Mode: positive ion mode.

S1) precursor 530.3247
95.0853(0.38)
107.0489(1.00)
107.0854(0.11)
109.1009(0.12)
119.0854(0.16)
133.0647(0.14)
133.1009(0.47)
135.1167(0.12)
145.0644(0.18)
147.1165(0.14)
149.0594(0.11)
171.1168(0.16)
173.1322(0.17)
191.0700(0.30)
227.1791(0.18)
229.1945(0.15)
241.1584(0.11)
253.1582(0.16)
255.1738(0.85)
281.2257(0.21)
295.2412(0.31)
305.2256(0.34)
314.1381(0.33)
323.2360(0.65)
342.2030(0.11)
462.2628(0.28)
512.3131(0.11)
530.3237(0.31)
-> Ion C34H44NO4+, likely [M+H]+ of C34H43NO4; structure open. Confidence 0.80. Elutes at 468 s.
Annotated peaks: 95.0853: C7H11+; 107.0489: C7H7O+; 107.0854: C8H11+; 109.1009: C8H13+; 119.0854: C9H11+; 133.0647: C9H9O+; 133.1009: C10H13+; 135.1167: C10H15+; 145.0644: C10H9O+; 147.1165: C11H15+; 149.0594: C9H9O2+; 171.1168: C13H15+; 173.1322: C13H17+; 191.0700: C11H11O3+; 227.1791: C17H23+; 229.1945: C17H25+; 241.1584: C17H21O+; 253.1582: C18H21O+; 255.1738: C18H23O+; 281.2257: C21H29+; 295.2412: C22H31+; 305.2256: C23H29+; 314.1381: C18H20NO4+; 323.2360: C23H31O+; 462.2628: C29H36NO4+ loss of C5H8; 530.3237: C34H44NO4+ precursor

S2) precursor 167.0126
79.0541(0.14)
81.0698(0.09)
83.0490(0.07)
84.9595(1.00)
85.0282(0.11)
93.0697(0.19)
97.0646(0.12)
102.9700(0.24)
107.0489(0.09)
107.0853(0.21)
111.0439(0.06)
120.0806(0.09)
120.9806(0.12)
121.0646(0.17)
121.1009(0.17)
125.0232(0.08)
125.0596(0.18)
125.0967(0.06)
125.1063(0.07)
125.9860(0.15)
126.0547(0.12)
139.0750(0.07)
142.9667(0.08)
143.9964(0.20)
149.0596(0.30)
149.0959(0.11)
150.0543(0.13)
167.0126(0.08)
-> Ion formula probably C11H3O2+. Possibly formed in the source. Much of the strong signal is not assigned to this ion. Elutes at 466 s.

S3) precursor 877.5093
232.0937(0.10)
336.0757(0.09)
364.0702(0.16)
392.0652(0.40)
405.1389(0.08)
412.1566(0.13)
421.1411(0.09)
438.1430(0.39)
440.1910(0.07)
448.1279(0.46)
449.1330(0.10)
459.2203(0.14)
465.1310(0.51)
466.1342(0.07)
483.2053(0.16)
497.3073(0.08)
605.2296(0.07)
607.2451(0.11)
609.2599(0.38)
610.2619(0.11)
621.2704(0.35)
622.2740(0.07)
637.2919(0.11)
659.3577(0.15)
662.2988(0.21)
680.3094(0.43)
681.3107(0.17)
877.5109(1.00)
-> No formula scored well. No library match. Elutes at 469 s.

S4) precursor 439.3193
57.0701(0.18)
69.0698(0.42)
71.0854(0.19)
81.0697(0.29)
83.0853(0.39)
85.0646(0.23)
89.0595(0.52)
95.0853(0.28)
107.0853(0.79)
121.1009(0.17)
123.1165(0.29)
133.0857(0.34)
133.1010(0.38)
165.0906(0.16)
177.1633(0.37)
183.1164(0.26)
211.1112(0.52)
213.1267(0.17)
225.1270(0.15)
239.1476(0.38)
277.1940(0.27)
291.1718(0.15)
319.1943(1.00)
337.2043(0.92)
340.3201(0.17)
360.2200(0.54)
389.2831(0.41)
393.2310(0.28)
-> Ion formula probably C29H43O3+. A better scan would help confirm this. Confidence 0.78. Elutes at 458 s.
Annotated peaks: 57.0701: C4H9+; 69.0698: C5H9+; 71.0854: C5H11+; 81.0697: C6H9+; 83.0853: C6H11+; 85.0646: C5H9O+; 95.0853: C7H11+; 107.0853: C8H11+; 123.1165: C9H15+; 133.1010: C10H13+; 165.0906: C10H13O2+; 177.1633: C13H21+; 183.1164: C14H15+; 211.1112: C15H15O+; 213.1267: C15H17O+; 225.1270: C16H17O+; 277.1940: C21H25+; 389.2831: C28H37O+ loss of CH6O2

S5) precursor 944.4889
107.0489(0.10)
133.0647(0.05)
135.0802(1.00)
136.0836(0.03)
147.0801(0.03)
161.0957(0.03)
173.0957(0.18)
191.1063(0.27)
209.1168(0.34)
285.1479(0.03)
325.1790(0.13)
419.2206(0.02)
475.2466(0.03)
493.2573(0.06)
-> Ion C57H70NO11+, likely [M+NH4]+ of C57H66O11; structure open. Confidence 0.85. Elutes at 460 s.
Structure candidates for C57H66O11 [M+NH4]+, most likely first: CC(C)(c1ccc(OCC(O)CO)cc1)c1ccc(OCC(O)COc2ccc(C(C)(C)c3ccc(OCC(O)COc4ccc(C(C)(C)c5ccc(OCC6CO6)cc5)cc4)cc3)cc2)cc1 (in silico) 0.16; none of these 0.84
Annotated peaks: 107.0489: C7H7O+; 133.0647: C9H9O+; 135.0802: C9H11O+; 173.0957: C12H13O+; 191.1063: C12H15O2+; 209.1168: C12H17O3+; 325.1790: C21H25O3+; 493.2573: C30H37O6+

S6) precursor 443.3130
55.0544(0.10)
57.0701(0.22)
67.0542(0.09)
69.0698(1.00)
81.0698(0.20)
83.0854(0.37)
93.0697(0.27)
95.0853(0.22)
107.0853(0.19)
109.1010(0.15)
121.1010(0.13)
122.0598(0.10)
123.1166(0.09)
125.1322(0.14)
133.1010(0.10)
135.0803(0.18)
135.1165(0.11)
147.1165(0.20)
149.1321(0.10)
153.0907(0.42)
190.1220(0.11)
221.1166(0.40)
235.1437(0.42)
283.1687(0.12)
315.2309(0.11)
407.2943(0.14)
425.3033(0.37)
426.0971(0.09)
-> Ion C28H43O4+, likely [M+H]+ of C28H42O4; structure open. Confidence 0.70. Elutes at 457 s.
Annotated peaks: 55.0544: C4H7+; 57.0701: C4H9+; 67.0542: C5H7+; 69.0698: C5H9+; 81.0698: C6H9+; 83.0854: C6H11+; 93.0697: C7H9+; 95.0853: C7H11+; 107.0853: C8H11+; 109.1010: C8H13+; 123.1166: C9H15+; 125.1322: C9H17+; 133.1010: C10H13+; 135.0803: C9H11O+; 135.1165: C10H15+; 147.1165: C11H15+; 149.1321: C11H17+; 153.0907: C9H13O2+; 221.1166: C13H17O3+; 283.1687: C19H23O2+; 315.2309: C21H31O2+; 407.2943: C28H39O2+ loss of 2 H2O; 425.3033: C28H41O3+ loss of H2O

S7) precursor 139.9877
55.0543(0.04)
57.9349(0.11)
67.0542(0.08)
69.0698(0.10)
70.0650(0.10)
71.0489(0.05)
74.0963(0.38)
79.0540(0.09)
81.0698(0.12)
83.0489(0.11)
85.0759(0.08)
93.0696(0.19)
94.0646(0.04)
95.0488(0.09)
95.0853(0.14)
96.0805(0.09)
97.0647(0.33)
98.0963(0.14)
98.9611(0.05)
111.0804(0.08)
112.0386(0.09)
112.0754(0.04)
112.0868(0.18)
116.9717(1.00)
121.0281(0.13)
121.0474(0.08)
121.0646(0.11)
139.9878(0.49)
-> No formula scored well. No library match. Elutes at 465 s.

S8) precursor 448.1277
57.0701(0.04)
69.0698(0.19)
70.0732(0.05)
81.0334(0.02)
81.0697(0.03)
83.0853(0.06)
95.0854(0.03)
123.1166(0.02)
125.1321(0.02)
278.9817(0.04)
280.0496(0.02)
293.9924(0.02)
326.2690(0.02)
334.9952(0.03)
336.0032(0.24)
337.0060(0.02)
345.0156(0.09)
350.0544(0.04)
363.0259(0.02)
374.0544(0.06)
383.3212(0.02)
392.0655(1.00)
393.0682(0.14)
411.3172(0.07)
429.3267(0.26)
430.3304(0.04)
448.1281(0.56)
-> Neutral losses: C4H8 to 392.0655. Small ions: 83.0853 C6H11+, 69.0698 C5H9+. Tentative formulas, best first: C18H28NO8P2+ (score 0.18, explains 70%). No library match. Elutes at 466 s.

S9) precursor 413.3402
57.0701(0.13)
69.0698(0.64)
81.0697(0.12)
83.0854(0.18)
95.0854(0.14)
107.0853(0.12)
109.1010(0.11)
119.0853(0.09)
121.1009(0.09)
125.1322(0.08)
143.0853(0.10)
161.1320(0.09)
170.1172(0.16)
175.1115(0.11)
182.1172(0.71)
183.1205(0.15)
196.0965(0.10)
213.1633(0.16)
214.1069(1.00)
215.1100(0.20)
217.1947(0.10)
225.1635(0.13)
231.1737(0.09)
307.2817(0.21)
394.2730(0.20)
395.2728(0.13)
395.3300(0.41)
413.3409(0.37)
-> Ion C28H45O2+, likely [M+H]+ of C28H44O2; structure open. Elutes at 467 s.

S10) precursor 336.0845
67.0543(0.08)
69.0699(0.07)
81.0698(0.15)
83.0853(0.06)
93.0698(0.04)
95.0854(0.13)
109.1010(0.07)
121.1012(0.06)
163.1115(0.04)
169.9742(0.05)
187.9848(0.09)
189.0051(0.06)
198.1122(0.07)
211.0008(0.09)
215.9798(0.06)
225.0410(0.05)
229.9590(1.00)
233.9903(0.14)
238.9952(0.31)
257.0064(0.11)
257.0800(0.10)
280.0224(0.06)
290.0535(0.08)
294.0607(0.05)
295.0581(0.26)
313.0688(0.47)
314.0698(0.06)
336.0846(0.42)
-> Small ions: 109.1010 C8H13+, 95.0854 C7H11+, 83.0853 C6H11+, 81.0698 C6H9+, 69.0699 C5H9+, 67.0543 C5H7+. No formula scored well. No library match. Elutes at 465 s.

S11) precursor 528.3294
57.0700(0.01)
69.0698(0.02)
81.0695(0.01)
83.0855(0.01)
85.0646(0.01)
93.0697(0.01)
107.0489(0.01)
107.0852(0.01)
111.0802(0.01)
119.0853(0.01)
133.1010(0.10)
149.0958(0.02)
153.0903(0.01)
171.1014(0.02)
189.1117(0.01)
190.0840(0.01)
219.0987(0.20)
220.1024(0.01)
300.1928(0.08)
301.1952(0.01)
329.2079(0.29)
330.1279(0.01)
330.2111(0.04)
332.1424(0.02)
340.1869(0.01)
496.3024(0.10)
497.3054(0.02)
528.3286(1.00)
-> Ion formula probably C29H47NNaO6+. This ion alone may not settle the call. Confidence 0.57. Elutes at 463 s.
Annotated peaks: 69.0698: C5H9+; 85.0646: C5H9O+; 133.1010: C10H13+; 149.0958: C10H13O+; 171.1014: C9H15O3+; 189.1117: C9H17O4+; 219.0987: C11H16NaO3+; 300.1928: C17H27NNaO2+; 329.2079: C19H30NaO3+; 496.3024: C28H43NNaO5+ loss of CH4O; 528.3286: C29H47NNaO6+ precursor

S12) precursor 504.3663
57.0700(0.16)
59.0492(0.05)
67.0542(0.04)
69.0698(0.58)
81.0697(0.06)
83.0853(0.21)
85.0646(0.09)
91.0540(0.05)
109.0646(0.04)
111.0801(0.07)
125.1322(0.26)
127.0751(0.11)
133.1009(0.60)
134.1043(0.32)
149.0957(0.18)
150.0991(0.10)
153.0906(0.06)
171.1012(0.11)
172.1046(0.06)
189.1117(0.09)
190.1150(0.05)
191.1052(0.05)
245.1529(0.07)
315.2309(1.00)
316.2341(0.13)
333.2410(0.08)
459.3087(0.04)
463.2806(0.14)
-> Ion formula probably C30H50NO5+. Confidence 0.59. Elutes at 456 s.
Annotated peaks: 57.0700: C4H9+; 59.0492: C3H7O+; 67.0542: C5H7+; 69.0698: C5H9+; 81.0697: C6H9+; 83.0853: C6H11+; 85.0646: C5H9O+; 91.0540: C7H7+; 111.0801: C7H11O+; 125.1322: C9H17+; 127.0751: C7H11O2+; 133.1009: C10H13+; 149.0957: C10H13O+; 153.0906: C9H13O2+; 171.1012: C9H15O3+; 189.1117: C9H17O4+; 245.1529: C16H21O2+; 315.2309: C21H31O2+; 333.2410: C21H33O3+

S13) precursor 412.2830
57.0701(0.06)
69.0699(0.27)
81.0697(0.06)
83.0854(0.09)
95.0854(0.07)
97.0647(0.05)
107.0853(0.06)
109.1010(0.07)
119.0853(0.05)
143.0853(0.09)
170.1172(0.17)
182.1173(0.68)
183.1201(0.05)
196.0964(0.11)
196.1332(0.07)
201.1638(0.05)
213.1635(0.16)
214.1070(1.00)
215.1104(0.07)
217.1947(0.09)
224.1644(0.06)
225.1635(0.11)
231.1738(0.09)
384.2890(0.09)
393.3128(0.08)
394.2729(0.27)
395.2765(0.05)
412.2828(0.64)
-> The ion is C26H38NO3+. Confidence 0.99. Elutes at 462 s.
Annotated peaks: 57.0701: C4H9+; 69.0699: C5H9+; 81.0697: C6H9+; 83.0854: C6H11+; 95.0854: C7H11+; 97.0647: C6H9O+; 107.0853: C8H11+; 109.1010: C8H13+; 119.0853: C9H11+; 143.0853: C11H11+; 170.1172: C9H16NO2+; 182.1173: C10H16NO2+; 196.0964: C10H14NO3+; 196.1332: C11H18NO2+; 201.1638: C15H21+; 213.1635: C16H21+; 217.1947: C16H25+; 224.1644: C13H22NO2+; 225.1635: C17H21+; 231.1738: C16H23O+; 384.2890: C25H38NO2+ loss of CO; 394.2729: C26H36NO2+ loss of H2O; 412.2828: C26H38NO3+ precursor

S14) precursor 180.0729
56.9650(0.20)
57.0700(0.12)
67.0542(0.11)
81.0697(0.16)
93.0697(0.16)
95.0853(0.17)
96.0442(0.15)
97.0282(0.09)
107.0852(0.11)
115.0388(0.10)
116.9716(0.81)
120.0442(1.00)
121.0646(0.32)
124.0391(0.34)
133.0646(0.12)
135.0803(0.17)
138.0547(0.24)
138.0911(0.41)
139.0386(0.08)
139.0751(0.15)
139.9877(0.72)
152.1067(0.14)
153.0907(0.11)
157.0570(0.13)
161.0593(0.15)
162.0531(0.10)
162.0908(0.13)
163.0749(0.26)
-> Small ions: 107.0852 C8H11+, 97.0282 C5H5O2+, 96.0442 C5H6NO+, 57.0700 C4H9+. No formula scored well. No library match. Elutes at 455 s.

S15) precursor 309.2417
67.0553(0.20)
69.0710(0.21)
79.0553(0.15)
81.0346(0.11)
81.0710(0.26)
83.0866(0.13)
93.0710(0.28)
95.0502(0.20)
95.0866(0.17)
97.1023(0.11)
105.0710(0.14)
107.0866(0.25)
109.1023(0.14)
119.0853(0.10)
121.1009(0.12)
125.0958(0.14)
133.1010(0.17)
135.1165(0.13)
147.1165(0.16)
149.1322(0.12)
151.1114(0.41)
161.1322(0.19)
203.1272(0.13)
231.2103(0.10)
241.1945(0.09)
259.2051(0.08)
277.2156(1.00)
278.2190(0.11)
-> The ion is C19H33O3+. A better scan would help confirm this. Elutes at 468 s.

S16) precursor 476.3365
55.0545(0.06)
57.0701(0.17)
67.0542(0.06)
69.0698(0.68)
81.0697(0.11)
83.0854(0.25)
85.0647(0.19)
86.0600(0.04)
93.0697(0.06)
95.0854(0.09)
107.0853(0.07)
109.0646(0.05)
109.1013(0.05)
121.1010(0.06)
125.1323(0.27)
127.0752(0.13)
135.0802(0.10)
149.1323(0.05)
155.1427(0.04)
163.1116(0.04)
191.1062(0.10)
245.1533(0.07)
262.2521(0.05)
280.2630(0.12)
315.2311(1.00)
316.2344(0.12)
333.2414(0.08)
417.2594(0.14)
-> [M+NH4]+ of C28H42O5; a weak lead is Chaxine B, CC(C)C(C)C=CC(C)C1CCC2C(=CC(=O)OC3(C)CCC(O)CC3=O)C(=O)CCC21C or something close to it. Confidence 0.51. Elutes at 455 s.
Structure candidates for C28H42O5 [M+NH4]+, most likely first: Chaxine B, CC(C)C(C)C=CC(C)C1CCC2C(=CC(=O)OC3(C)CCC(O)CC3=O)C(=O)CCC21C 0.33; CC(C)C(C)C=CC(C)C1CCC2C(=CC(=O)OC3CCC(C)(O)C(=O)C3)C(=O)CCC21C 0.14; none of these 0.53
Annotated peaks: 55.0545: C4H7+; 57.0701: C4H9+; 67.0542: C5H7+; 69.0698: C5H9+; 81.0697: C6H9+; 83.0854: C6H11+; 85.0647: C5H9O+; 93.0697: C7H9+; 95.0854: C7H11+; 107.0853: C8H11+; 109.0646: C7H9O+; 109.1013: C8H13+; 125.1323: C9H17+; 127.0752: C7H11O2+; 135.0802: C9H11O+; 149.1323: C11H17+; 155.1427: C10H19O+; 163.1116: C11H15O+; 191.1062: C12H15O2+; 245.1533: C16H21O2+; 262.2521: C18H32N+; 280.2630: C18H34NO+; 315.2311: C21H31O2+; 333.2414: C21H33O3+

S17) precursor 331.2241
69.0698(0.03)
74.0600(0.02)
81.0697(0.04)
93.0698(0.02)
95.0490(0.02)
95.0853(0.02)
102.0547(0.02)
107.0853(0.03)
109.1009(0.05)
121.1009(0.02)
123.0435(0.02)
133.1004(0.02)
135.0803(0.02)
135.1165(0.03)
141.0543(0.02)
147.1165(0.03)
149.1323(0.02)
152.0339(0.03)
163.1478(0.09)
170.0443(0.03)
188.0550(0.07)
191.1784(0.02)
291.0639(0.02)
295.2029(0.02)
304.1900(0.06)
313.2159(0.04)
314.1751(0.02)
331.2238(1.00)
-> Ion formula probably C19H32NaO3+. This ion alone may not settle the call. Confidence 0.59. Elutes at 461 s.
Annotated peaks: 69.0698: C5H9+; 81.0697: C6H9+; 93.0698: C7H9+; 95.0490: C6H7O+; 95.0853: C7H11+; 107.0853: C8H11+; 109.1009: C8H13+; 123.0435: C7H7O2+; 133.1004: C10H13+; 135.0803: C9H11O+; 135.1165: C10H15+; 141.0543: C7H9O3+; 147.1165: C11H15+; 149.1323: C11H17+; 163.1478: C12H19+; 191.1784: C14H23+; 331.2238: C19H32NaO3+ precursor

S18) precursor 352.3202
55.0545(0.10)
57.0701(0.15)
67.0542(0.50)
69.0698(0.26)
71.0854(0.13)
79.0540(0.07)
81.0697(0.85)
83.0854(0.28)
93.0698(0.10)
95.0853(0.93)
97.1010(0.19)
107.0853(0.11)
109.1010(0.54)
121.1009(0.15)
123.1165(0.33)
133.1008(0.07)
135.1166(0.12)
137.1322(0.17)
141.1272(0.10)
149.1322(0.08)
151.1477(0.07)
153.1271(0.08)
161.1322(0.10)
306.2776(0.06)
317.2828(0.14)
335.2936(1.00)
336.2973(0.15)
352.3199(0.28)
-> Tentatively the lipid FA 22:3 (C22H38O2, [M+NH4]+). Confidence 0.54. Elutes at 463 s.
Annotated peaks: 55.0545: C4H7+; 57.0701: C4H9+; 67.0542: C5H7+; 69.0698: C5H9+; 71.0854: C5H11+; 79.0540: C6H7+; 81.0697: C6H9+; 83.0854: C6H11+; 93.0698: C7H9+; 95.0853: C7H11+; 97.1010: C7H13+; 107.0853: C8H11+; 109.1010: C8H13+; 123.1165: C9H15+; 133.1008: C10H13+; 135.1166: C10H15+; 137.1322: C10H17+; 141.1272: C9H17O+; 149.1322: C11H17+; 151.1477: C11H19+; 153.1271: C10H17O+; 161.1322: C12H17+; 306.2776: C20H36NO+ loss of C2H6O; 317.2828: C22H37O+ loss of H2O + NH3; 335.2936: C22H39O2+ loss of NH3; 352.3199: C22H42NO2+ precursor

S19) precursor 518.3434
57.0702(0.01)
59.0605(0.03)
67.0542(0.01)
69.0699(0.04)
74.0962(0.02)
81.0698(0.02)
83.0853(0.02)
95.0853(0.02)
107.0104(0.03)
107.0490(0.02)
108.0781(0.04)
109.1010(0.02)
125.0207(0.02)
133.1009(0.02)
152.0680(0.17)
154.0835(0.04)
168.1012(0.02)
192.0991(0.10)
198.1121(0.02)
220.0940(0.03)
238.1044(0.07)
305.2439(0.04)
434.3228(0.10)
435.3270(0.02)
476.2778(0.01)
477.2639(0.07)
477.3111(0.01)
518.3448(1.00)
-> Ion C28H49NNaO6+, likely [M+Na]+ of C28H49NO6; structure open. Confidence 0.82. Elutes at 464 s.
Annotated peaks: 57.0702: C4H9+; 67.0542: C5H7+; 69.0699: C5H9+; 74.0962: C4H12N+; 81.0698: C6H9+; 83.0853: C6H11+; 95.0853: C7H11+; 107.0104: C4H4NaO2+; 107.0490: C7H7O+; 108.0781: C5H11NNa+; 109.1010: C8H13+; 125.0207: C4H6NaO3+; 133.1009: C10H13+; 152.0680: C6H11NNaO2+; 154.0835: C6H13NNaO2+; 168.1012: C9H14NO2+; 192.0991: C9H15NNaO2+; 198.1121: C10H16NO3+; 220.0940: C10H15NNaO3+; 238.1044: C10H17NNaO4+; 305.2439: C18H34NaO2+; 434.3228: C24H45NNaO4+ loss of C4H4O2; 518.3448: C28H49NNaO6+ precursor

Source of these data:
Organism or sample type: Alternaria
Instrument: Q Exactive
Method: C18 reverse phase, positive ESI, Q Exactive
Time: 3 weeks
Material: fungal culture extract
Extract: ethyl acetate
Project: Chemical and Genetic Fungal Diversity
